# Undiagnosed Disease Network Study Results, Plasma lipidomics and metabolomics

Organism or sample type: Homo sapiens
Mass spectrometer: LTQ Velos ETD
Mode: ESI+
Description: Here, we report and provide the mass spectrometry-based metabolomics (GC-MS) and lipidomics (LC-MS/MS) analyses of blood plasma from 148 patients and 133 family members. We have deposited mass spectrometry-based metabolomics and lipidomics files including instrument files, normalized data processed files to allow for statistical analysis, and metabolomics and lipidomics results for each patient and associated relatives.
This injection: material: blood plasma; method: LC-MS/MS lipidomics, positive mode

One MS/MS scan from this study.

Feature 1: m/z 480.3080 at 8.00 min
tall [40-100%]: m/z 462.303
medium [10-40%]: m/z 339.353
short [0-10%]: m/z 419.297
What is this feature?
Tentative composition C23H47NO7P+. A better scan would help confirm this.
